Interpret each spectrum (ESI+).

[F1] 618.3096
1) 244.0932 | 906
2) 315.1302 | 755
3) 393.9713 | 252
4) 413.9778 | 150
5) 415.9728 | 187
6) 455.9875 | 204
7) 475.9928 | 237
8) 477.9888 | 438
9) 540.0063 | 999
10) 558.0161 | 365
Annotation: C25H44N7O11+; most likely C25H43N7O11 as [M+H]+. No structure assigned. Much of the strong signal is not assigned to this ion. Observed at 2.5 min.

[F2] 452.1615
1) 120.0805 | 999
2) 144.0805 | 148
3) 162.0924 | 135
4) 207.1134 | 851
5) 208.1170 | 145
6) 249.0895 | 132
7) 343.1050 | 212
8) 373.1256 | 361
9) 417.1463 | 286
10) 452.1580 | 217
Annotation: By mass alone: 120.0805 C8H10N+. Possible markers: 120.0805 (phenylalanine immonium). No confident formula. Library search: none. Observed at 2.6 min.

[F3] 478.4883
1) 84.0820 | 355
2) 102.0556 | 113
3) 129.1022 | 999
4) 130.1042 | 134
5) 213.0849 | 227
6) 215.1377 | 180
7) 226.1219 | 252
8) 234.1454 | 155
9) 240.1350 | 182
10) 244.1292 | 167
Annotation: By mass alone: 129.1022 C6H13N2O+, 102.0556 C4H8NO2+. No confident formula. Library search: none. Observed at 3.2 min.

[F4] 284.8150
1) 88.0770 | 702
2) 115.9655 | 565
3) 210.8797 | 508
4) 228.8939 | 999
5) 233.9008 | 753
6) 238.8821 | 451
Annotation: Reads as inorganic or metal-containing ion. (p = 0.65). Observed at 8.5 min.

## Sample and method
Species: Mus musculus
Instrument: impact
Method: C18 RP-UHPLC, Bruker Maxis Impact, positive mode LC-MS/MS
